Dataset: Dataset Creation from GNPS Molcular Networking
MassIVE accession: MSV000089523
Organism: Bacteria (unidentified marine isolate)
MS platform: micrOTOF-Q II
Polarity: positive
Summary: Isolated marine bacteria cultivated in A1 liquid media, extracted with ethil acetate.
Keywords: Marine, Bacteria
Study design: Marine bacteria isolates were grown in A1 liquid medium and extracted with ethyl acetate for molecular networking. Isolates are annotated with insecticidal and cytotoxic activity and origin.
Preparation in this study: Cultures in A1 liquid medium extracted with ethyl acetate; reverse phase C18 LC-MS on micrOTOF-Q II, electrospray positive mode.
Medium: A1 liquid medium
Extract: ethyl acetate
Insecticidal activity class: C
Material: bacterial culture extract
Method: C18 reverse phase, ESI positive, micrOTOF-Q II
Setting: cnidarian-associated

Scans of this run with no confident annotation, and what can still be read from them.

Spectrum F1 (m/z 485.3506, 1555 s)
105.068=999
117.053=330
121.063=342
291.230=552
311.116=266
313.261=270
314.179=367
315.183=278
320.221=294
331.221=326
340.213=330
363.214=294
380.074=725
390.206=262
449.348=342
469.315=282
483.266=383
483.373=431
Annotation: Ion formula probably C27H49O7+. This ion alone may not settle the call. Much of the strong signal is not assigned to this ion.

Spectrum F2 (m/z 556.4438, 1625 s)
133.086=82 (C6H13O3+)
283.174=41 (C12H27O7+)
301.273=141 (C18H37O3+)
302.278=43
309.194=44
327.202=69 (C14H31O8+)
371.228=309 (C16H35O9+ (loss of C12H27N))
372.232=47
451.356=39
495.393=62 (C26H55O8+ (loss of C2H7NO))
539.415=999 (C28H59O9+ (loss of NH3))
540.418=291
541.419=53
556.437=373 (precursor)
Annotation: Tentatively Octaethylene glycol monododecyl ether, CCCCCCCCCCCCOCCOCCOCCOCCOCCOCCOCCOCCO or a related isomer (C28H58O9, [M+NH4]+). Likely class: Organooxygen compounds.
Structure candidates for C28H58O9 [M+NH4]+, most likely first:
  Octaethylene glycol monododecyl ether, CCCCCCCCCCCCOCCOCCOCCOCCOCCOCCOCCOCCO: 69%
  other: 31%

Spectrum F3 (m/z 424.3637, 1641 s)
111.113=32
133.084=119
301.274=115
351.318=41
363.317=81
365.190=62
369.313=43
407.337=999 (C22H47O6+ (loss of NH3))
408.337=237
409.345=60
422.380=99
Annotation: Tentatively Laureth-5, CCCCCCCCCCCCOCCOCCOCCOCCOCCO or a related isomer (C22H46O6, [M+NH4]+). Likely class: Organooxygen compounds.
Structure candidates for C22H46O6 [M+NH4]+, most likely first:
  Laureth-5, CCCCCCCCCCCCOCCOCCOCCOCCOCCO: 64%
  CC(C)CCCCCCCCCOCCOCCOCCOCCOCCO: 4%
  CCCCCC(C)CCCCCOCCOCCOCCOCCOCCO: 3%
  CCCCCCC(C)CCCCOCCOCCOCCOCCOCCO: 3%
  other: 26%

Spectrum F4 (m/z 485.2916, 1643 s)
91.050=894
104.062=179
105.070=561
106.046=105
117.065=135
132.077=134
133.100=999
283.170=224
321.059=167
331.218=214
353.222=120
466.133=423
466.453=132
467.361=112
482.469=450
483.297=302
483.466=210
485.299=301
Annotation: Tentatively CCCc1ccc(C2OC(C(O)CO)C3OC(c4ccc(CCC)cc4)OC(CCC)C3O2)cc1 (C29H40O6, [M+H]+).

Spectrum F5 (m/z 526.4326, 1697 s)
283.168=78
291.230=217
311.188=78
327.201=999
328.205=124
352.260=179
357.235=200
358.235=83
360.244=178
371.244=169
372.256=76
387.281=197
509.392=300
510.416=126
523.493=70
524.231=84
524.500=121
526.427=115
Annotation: The ion is C27H60NO8+. A better scan would help confirm this.

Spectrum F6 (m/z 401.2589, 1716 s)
355.186=360
356.189=341
357.191=85
370.208=34
371.212=999 (C25H27N2O+ (loss of C2H6))
372.216=273
373.227=34
385.238=59
386.236=67
387.244=117 (C26H31N2O+ (loss of CH2))
401.259=691 (precursor)
Annotation: Ion formula probably C27H33N2O+.

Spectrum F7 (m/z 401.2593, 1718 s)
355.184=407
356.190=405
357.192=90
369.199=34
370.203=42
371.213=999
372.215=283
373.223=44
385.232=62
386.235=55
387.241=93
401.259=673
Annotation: Ion formula probably C27H33N2O+.

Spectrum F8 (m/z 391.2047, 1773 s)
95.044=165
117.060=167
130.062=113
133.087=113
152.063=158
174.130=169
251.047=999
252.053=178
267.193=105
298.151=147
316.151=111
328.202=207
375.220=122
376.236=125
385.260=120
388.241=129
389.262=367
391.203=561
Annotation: Ion formula probably C22H32O4P+. A better scan would help confirm this.

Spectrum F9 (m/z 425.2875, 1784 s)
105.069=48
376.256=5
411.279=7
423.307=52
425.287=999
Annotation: The ion is C22H42NaO6+. This ion alone may not settle the call.

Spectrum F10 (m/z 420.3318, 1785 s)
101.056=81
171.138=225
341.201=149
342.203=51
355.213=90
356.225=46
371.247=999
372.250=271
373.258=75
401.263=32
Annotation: The ion is C22H46NO6+. A better scan would help confirm this. Much of the strong signal is not assigned to this ion.

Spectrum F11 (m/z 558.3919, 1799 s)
347.248=66 (C24H31N2+)
355.220=124
356.219=78
369.234=73 (C26H29N2+ (loss of C13H19N))
370.242=108
371.245=278 (C26H31N2+ (loss of C13H17N))
385.261=556 (C27H33N2+ (loss of C12H15N))
386.263=158
387.277=77 (C27H35N2+ (loss of C12H13N))
500.302=69 (C35H38N3+ (loss of C4H10))
512.298=96
513.311=100
528.335=999 (C37H42N3+ (loss of C2H6))
529.341=324
530.343=71
542.349=198 (C38H44N3+ (loss of CH4))
543.355=99
556.369=120
Annotation: Ion formula probably C39H48N3+.

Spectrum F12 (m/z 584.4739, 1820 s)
133.085=70 (C6H13O3+)
283.167=50
285.280=199 (C18H37O2+)
309.191=39
327.201=61 (C14H31O8+)
329.307=169
371.225=403 (C16H35O9+)
372.230=49
373.221=40
479.388=54 (C26H55O7+ (loss of C4H11NO2))
523.406=42
556.326=61
558.357=56
567.446=999 (C30H63O9+ (loss of NH3))
568.448=345
569.447=110
582.337=44
584.476=512 (precursor)
Annotation: Tentatively CCCCCCCCCCCCCCOCCOCCOCCOCCOCCOCCOCCOCCO or a related isomer (C30H62O9, [M+NH4]+). Likely class: Organooxygen compounds.
Structure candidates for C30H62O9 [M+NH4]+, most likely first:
  CCCCCCCCCCCCCCOCCOCCOCCOCCOCCOCCOCCOCCO: 53%
  other: 47%

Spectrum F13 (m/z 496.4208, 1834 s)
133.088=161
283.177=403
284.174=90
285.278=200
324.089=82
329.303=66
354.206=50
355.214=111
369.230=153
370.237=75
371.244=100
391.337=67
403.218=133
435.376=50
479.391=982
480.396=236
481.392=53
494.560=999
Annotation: Likely formula C26H54O7 ([M+NH4]+, ion C26H58NO7+).

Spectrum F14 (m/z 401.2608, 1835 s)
277.217=111
295.220=59
297.138=69
313.174=61
314.152=70 (C22H20NO+ (loss of C5H13N))
315.152=111
329.164=327 (C22H21N2O+ (loss of C5H12))
330.171=612
331.177=121
345.193=999 (C23H25N2O+ (loss of C4H8))
346.200=179
355.183=119
356.193=81
371.210=122 (C25H27N2O+ (loss of C2H6))
372.218=83
385.255=100
387.238=104 (C26H31N2O+ (loss of CH2))
401.259=811 (precursor)
Annotation: Ion formula probably C27H33N2O+.

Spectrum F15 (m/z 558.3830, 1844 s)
309.282=38
355.215=32 (C25H27N2+)
357.229=30 (C25H29N2+)
369.231=26 (C26H29N2+ (loss of C13H19N))
370.240=27
371.246=96 (C26H31N2+ (loss of C13H17N))
372.250=32
385.261=150 (C27H33N2+ (loss of C12H15N))
386.265=42
387.278=73 (C27H35N2+ (loss of C12H13N))
513.317=30
528.337=292 (C37H42N3+ (loss of C2H6))
529.341=102
530.342=25
542.351=62 (C38H44N3+ (loss of CH4))
543.361=36
556.375=36
558.384=999 (precursor)
Annotation: Ion formula probably C39H48N3+.

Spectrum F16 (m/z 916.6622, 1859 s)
133.083=40
262.199=36
271.222=41
309.278=999 (C20H37O2+)
310.281=797
311.281=162
312.283=65
346.726=35
347.185=37
354.291=41
387.288=49 (C25H39O3+)
434.234=39
491.265=35
505.354=36
540.253=36
900.605=67
901.638=54
902.644=46 (C49H93NO11P+ (loss of CH2))
Annotation: Ion formula probably C50H95NO11P+.
Structure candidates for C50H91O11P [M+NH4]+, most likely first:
  CCCC=CCC=CCCCCCCCC(=O)OC(COC(=O)CCCCCCCCCCCCC)COP(=O)(O)OCC(CO)OC(=O)CCCCCCCC=CCCCC: 9%
  CCCC=CCC=CCCCCCCCC(=O)OC(COC(=O)CCCCCCCC=CCCCC)COP(=O)(O)OCC(CO)OC(=O)CCCCCCCCCCCCC: 5%
  CCCC=CCC=CCCCCCCCC(=O)OCC(COP(=O)(O)OCC(CO)OC(=O)CCCCCCCCCCCCC)OC(=O)CCCCCCCC=CCCCC: 4%
  CCCC=CCC=CCCCCCCCC(=O)OCC(COP(=O)(O)OCC(CO)OC(=O)CCCCCCCCCCC)OC(=O)CCCCCCCC=CCCCCCC: 4%
  CCCCC=CCCCCCCCC(=O)OCC(COP(=O)(O)OCC(CO)OC(=O)CCCCCCCC=CCCCC)OC(=O)CCCCCCCC=CCCCCCC: 3%
  other: 75%

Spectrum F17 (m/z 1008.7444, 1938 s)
89.056=8
111.118=8 (C8H15+)
113.060=8 (C6H9O2+)
117.088=21
125.135=7
133.085=41 (C6H13O3+)
134.089=12
313.301=12
357.342=7
441.277=7 (C31H37O2+)
617.364=5
991.708=32 (C50H103O18+ (loss of NH3))
992.716=29 (C49H102NO18+ (loss of CH4))
993.718=10
994.694=7
1008.740=999 (precursor)
Annotation: Ion formula probably C50H106NO18+.

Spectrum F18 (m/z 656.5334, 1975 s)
133.084=69
313.307=133 (C20H41O2+)
314.314=28
357.337=112 (C22H45O3+)
358.335=29
415.254=138 (C18H39O10+)
416.260=37
507.421=25
595.476=39 (C32H67O9+ (loss of C2H7NO))
639.501=799 (C34H71O10+ (loss of NH3))
640.504=318
641.503=70
656.528=999 (precursor)
Annotation: Tentatively CCCCCCCCCCCCCCCCOCCOCCOCCOCCOCCOCCOCCOCCOCCO or a related isomer (C34H70O10, [M+NH4]+). Likely class: Organooxygen compounds.
Structure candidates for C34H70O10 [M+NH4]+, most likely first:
  CCCCCCCCCCCCCCCCOCCOCCOCCOCCOCCOCCOCCOCCOCCO: 52%
  other: 48%

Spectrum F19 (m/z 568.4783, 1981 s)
133.086=94
283.172=36
313.309=162
314.311=33
327.201=385 (C14H31O8+)
328.203=57
357.338=133
358.340=43
463.396=49 (C26H55O6+ (loss of C4H11NO2))
507.415=53
551.450=999 (C30H63O8+ (loss of NH3))
552.451=289
553.449=52
566.560=36
568.475=236 (precursor)
Annotation: Tentatively CCCCCCCCCCCCCCCCOCCOCCOCCOCCOCCOCCOCCO or a related isomer (C30H62O8, [M+NH4]+). Likely class: Organooxygen compounds.
Structure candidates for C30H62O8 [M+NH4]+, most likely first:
  CCCCCCCCCCCCCCCCOCCOCCOCCOCCOCCOCCOCCO: 52%
  CCCCCCCCC(CCCCCC)COCCOCCOCCOCCOCCOCCOCCO: 4%
  other: 44%

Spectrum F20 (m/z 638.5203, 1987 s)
109.095=38
133.085=43
327.202=42 (C14H31O8+)
339.329=115
371.226=202 (C16H35O9+)
372.225=56 (C15H34NO9+)
383.351=96
384.349=30
533.449=41
621.491=999 (C34H69O9+ (loss of NH3))
622.495=364
623.500=106
638.518=722 (precursor)
Annotation: Likely formula C34H68O9 ([M+NH4]+, ion C34H72NO9+).
Structure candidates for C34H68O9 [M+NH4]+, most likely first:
  CCCCCCCCC=CCCCCCCCCOCCOCCOCCOCCOCCOCCOCCOCCO: 40%
  other: 60%

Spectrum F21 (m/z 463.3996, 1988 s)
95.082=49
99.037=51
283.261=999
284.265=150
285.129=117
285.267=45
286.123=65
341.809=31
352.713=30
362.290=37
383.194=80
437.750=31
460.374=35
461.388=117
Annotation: Ion formula probably C26H55O6+. This ion alone may not settle the call. Much of the strong signal is not assigned to this ion.

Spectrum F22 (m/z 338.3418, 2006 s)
102.090=6
256.263=158 (C16H34NO+ (loss of C6H10))
257.262=31
336.265=17
338.340=999 (precursor)
Annotation: [M+H]+ of C22H43NO; probably N-cyclohexylhexadecanamide, CCCCCCCCCCCCCCCC(=O)NC1CCCCC1 or a near isomer. Likely class: Fatty Acyls.
Structure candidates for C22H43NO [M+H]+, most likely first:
  N-cyclohexylhexadecanamide, CCCCCCCCCCCCCCCC(=O)NC1CCCCC1: 74%
  other: 26%

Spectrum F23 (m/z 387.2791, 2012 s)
117.058=290
118.062=343
130.064=312 (C9H8N+)
131.073=443
132.075=253
144.078=400
157.087=189
158.095=505 (C11H12N+)
159.102=215
171.109=240
172.111=266 (C12H14N+)
184.113=431 (C13H14N+)
214.158=532 (C15H20N+ (loss of C12H15N))
329.201=198 (C23H25N2+ (loss of C4H10))
370.240=192
371.245=440 (C26H31N2+ (loss of CH4))
385.263=999
387.273=447 (precursor)
Annotation: Ion formula probably C27H35N2+.

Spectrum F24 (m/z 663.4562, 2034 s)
283.264=157
287.216=106
311.297=594
327.074=307 (C18H16O4P+)
328.068=117
331.226=95
359.245=86
383.141=473 (C22H24O4P+)
384.163=96
439.207=339
440.220=112
495.269=187 (C30H40O4P+ (loss of C12H24))
496.276=128
551.329=264 (C34H48O4P+ (loss of C8H16))
607.388=994 (C38H56O4P+ (loss of C4H8))
608.389=459
661.476=229
663.452=999 (precursor)
Annotation: Likely formula C42H63O4P ([M+H]+, ion C42H64O4P+).
Structure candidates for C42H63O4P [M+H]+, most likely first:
  Tris(2,4-di-tert-butylphenyl)phosphate, CC(C)(C)c1ccc(OP(=O)(Oc2ccc(C(C)(C)C)cc2C(C)(C)C)Oc2ccc(C(C)(C)C)cc2C(C)(C)C)c(C(C)(C)C)c1: 22%
  other: 78%

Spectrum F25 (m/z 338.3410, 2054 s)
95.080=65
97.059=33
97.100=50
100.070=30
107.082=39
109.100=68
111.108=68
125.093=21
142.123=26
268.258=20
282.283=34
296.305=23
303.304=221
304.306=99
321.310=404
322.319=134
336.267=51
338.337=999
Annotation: Ion formula probably C22H44NO+.
